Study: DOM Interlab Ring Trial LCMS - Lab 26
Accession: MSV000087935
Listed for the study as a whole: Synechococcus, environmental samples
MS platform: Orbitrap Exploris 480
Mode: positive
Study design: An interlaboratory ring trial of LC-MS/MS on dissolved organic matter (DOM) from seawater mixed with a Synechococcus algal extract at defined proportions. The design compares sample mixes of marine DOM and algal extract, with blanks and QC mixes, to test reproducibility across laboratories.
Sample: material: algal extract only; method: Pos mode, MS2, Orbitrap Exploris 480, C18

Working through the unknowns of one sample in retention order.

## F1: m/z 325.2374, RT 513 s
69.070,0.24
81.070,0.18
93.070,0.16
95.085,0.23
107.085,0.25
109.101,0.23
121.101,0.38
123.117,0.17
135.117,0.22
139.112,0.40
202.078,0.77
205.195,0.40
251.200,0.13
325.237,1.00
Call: Best ion formula, uncertain: C19H33O4+.
Peaks:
- m/z 69.070 C5H9+
- m/z 81.070 C6H9+
- m/z 93.070 C7H9+
- m/z 95.085 C7H11+
- m/z 107.085 C8H11+
- m/z 109.101 C8H13+
- m/z 121.101 C9H13+
- m/z 123.117 C9H15+
- m/z 135.117 C10H15+
- m/z 139.112 C9H15O+
- m/z 205.195 C15H25+
- m/z 251.200 C16H27O2+
- m/z 325.237 C19H33O4+ precursor

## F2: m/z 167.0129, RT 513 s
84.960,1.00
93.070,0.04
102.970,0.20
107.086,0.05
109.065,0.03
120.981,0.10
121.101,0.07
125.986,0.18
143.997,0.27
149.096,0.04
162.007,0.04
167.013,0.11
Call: Reads as inorganic or metal-containing ion.

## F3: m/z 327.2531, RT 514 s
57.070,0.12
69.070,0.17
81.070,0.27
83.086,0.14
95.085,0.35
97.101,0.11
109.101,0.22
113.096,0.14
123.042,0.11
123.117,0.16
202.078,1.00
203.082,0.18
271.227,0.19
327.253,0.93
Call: C19H35O4+; most likely C19H34O4 as [M+H]+. No structure assigned.
Peaks:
- m/z 57.070 C4H9+
- m/z 69.070 C5H9+
- m/z 81.070 C6H9+
- m/z 83.086 C6H11+
- m/z 95.085 C7H11+
- m/z 97.101 C7H13+
- m/z 109.101 C8H13+
- m/z 113.096 C7H13O+
- m/z 123.117 C9H15+
- m/z 271.227 C16H31O3+
- m/z 327.253 C19H35O4+ precursor

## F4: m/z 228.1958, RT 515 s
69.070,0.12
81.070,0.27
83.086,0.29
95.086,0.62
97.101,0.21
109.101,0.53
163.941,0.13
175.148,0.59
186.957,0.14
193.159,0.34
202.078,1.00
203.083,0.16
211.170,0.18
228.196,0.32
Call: Composition C13H26NO2+; not identified further.
Peaks:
- m/z 69.070 C5H9+
- m/z 81.070 C6H9+
- m/z 83.086 C6H11+
- m/z 95.086 C7H11+
- m/z 97.101 C7H13+
- m/z 109.101 C8H13+
- m/z 175.148 C13H19+
- m/z 193.159 C13H21O+
- m/z 211.170 C13H23O2+
- m/z 228.196 C13H26NO2+ precursor

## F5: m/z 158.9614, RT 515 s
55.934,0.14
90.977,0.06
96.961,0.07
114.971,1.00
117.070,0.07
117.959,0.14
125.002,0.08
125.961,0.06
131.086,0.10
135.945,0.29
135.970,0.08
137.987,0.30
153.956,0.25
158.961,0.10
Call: Reads as inorganic or metal-containing ion.

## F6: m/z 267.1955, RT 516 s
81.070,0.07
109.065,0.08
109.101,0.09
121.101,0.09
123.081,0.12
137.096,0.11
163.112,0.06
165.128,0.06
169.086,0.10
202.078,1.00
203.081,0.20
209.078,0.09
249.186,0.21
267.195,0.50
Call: C16H27O3+; most likely C16H26O3 as [M+H]+. No structure assigned.

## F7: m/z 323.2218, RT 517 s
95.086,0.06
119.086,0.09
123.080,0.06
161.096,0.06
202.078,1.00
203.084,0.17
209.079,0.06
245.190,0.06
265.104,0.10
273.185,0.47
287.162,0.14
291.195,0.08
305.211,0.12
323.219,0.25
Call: Best ion formula, uncertain: C19H31O4+. This scan alone may not settle the call.

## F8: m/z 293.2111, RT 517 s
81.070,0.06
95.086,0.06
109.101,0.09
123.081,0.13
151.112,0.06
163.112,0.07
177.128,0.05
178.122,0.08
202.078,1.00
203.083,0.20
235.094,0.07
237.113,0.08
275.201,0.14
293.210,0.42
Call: Composition C18H29O3+; not identified further.

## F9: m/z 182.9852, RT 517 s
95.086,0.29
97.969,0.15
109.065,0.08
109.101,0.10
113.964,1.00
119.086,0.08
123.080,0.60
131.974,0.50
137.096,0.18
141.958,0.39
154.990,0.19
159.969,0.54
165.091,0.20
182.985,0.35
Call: Reads as inorganic or metal-containing ion. This scan alone may not settle the call.

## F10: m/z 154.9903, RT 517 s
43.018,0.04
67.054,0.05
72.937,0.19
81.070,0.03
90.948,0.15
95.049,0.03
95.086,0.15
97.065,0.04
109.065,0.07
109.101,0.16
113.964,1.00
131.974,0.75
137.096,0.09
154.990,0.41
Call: Likely iron adduct ion: FeC4H7N2O+.

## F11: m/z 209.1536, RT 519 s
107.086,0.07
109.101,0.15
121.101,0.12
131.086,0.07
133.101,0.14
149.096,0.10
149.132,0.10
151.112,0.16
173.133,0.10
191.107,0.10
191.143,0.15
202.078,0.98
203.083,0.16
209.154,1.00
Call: C13H21O2+; most likely C13H20O2 as [M+H]+. No structure assigned.

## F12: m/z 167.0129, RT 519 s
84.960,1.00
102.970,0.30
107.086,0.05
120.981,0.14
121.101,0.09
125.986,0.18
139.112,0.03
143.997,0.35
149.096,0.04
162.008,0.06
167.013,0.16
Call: Reads as inorganic or metal-containing ion.

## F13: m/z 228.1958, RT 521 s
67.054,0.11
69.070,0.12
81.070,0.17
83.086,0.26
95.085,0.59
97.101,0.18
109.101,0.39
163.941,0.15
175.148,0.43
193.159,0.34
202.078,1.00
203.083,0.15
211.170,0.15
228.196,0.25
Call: Composition C13H26NO2+; not identified further.
Peaks:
- m/z 67.054 C5H7+
- m/z 69.070 C5H9+
- m/z 81.070 C6H9+
- m/z 83.086 C6H11+
- m/z 95.085 C7H11+
- m/z 97.101 C7H13+
- m/z 109.101 C8H13+
- m/z 175.148 C13H19+
- m/z 193.159 C13H21O+
- m/z 211.170 C13H23O2+
- m/z 228.196 C13H26NO2+ precursor

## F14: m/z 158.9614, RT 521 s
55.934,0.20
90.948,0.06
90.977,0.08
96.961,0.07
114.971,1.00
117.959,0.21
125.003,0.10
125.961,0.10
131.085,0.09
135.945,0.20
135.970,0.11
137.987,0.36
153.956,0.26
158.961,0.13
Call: Reads as inorganic or metal-containing ion.

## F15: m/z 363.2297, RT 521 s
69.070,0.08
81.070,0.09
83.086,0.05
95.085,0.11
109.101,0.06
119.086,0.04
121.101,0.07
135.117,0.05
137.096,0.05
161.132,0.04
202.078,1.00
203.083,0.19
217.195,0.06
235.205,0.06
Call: Low-mass fragments fit 135.117 C10H15+, 121.101 C9H13+, 109.101 C8H13+, 95.085 C7H11+, 81.070 C6H9+, 69.070 C5H9+.

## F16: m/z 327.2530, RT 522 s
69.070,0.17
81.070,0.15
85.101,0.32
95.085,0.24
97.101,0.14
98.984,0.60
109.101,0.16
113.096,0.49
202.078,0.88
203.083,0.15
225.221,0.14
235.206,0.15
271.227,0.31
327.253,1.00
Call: C19H35O4+; most likely C19H34O4 as [M+H]+. No structure assigned.
Peaks:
- m/z 69.070 C5H9+
- m/z 81.070 C6H9+
- m/z 85.101 C6H13+
- m/z 95.085 C7H11+
- m/z 97.101 C7H13+
- m/z 109.101 C8H13+
- m/z 113.096 C7H13O+
- m/z 225.221 C15H29O+
- m/z 235.206 C16H27O+
- m/z 271.227 C16H31O3+
- m/z 327.253 C19H35O4+ precursor

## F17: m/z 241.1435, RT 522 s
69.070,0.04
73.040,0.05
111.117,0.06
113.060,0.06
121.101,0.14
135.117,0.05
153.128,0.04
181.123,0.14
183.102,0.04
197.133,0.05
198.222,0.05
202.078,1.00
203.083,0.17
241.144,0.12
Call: Best ion formula, uncertain: C13H21O4+. Much of the strong signal is not assigned to this ion.

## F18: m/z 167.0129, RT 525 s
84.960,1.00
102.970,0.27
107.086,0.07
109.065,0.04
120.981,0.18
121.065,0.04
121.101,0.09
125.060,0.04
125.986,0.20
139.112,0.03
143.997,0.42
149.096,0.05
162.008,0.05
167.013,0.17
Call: Reads as inorganic or metal-containing ion.

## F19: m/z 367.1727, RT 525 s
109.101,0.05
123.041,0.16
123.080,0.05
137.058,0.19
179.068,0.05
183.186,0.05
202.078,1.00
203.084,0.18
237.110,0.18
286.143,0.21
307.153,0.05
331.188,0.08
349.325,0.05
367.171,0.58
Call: Best ion formula, uncertain: C17H28NaO7+. This scan alone may not settle the call.

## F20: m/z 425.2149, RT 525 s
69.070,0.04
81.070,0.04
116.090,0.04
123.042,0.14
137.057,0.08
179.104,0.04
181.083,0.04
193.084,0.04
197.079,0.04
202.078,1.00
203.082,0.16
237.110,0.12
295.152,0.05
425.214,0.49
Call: Best ion formula, uncertain: C20H34NaO8+. The call may need more than this one scan.
Peaks:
- m/z 123.042 C5H8NaO2+
- m/z 137.057 C6H10NaO2+
- m/z 193.084 C9H14NaO3+
- m/z 197.079 C8H14NaO4+
- m/z 237.110 C11H18NaO4+
- m/z 295.152 C14H24NaO5+
- m/z 425.214 C20H34NaO8+ precursor

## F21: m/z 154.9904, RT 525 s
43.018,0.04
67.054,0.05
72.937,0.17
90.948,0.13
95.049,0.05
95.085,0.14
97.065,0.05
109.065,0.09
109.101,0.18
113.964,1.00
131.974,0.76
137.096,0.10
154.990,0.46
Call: Likely iron adduct ion: FeC4H7N2O+.

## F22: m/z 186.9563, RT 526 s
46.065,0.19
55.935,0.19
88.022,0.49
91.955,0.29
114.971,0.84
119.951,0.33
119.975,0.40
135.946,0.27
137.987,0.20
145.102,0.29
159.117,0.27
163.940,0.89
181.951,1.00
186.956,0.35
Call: Reads as inorganic or metal-containing ion.

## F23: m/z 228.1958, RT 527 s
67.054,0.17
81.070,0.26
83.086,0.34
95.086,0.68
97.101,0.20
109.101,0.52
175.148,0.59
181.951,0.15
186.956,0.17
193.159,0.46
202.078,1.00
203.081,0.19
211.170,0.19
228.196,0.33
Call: Composition C13H26NO2+; not identified further.
Peaks:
- m/z 67.054 C5H7+
- m/z 81.070 C6H9+
- m/z 83.086 C6H11+
- m/z 95.086 C7H11+
- m/z 97.101 C7H13+
- m/z 109.101 C8H13+
- m/z 175.148 C13H19+
- m/z 193.159 C13H21O+
- m/z 211.170 C13H23O2+
- m/z 228.196 C13H26NO2+ precursor

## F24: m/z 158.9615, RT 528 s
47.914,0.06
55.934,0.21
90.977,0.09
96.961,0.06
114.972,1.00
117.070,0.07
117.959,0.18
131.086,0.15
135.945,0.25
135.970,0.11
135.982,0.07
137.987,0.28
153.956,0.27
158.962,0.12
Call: Reads as inorganic or metal-containing ion.

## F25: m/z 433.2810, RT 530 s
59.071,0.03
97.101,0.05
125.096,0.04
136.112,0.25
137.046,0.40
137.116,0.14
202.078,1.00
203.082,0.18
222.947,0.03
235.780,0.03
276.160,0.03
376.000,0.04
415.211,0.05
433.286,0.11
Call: Formula candidates: C23H37N4O4+ (score 0.27, explains 59%). Low-mass fragments fit 137.046 C5H5N4O+, 136.112 C9H14N+, 97.101 C7H13+.

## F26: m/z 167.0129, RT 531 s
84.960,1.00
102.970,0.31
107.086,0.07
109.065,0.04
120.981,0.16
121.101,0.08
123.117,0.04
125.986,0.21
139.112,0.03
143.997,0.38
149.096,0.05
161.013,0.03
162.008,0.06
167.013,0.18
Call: Reads as inorganic or metal-containing ion.

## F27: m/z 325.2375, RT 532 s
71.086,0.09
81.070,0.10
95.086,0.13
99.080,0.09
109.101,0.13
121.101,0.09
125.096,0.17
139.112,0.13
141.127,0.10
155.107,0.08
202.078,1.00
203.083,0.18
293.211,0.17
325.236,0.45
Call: Composition C19H33O4+; not identified further. This scan alone may not settle the call.

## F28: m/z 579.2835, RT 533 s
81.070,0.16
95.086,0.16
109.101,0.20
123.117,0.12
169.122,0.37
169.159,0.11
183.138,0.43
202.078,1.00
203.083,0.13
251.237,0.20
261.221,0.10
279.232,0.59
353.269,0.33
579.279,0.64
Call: Formula candidates: C27H47O11S+ (score 0.87, explains 96%). Top candidate: [M+H]+ of C27H46O11S. Assuming C27H47O11S+: fragments: 353.269 C21H37O4+, 279.232 C18H31O2+, 261.221 C18H29O+, 251.237 C17H31O+, 183.138 C11H19O2+, 169.159 C11H21O+, 169.122 C10H17O2+, 123.117 C9H15+, 109.101 C8H13+, 95.086 C7H11+, 81.070 C6H9+.

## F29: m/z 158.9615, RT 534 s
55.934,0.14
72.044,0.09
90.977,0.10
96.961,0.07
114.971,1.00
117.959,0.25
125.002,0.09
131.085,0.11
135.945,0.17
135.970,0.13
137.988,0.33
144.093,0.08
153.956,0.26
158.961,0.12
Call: Reads as inorganic or metal-containing ion.
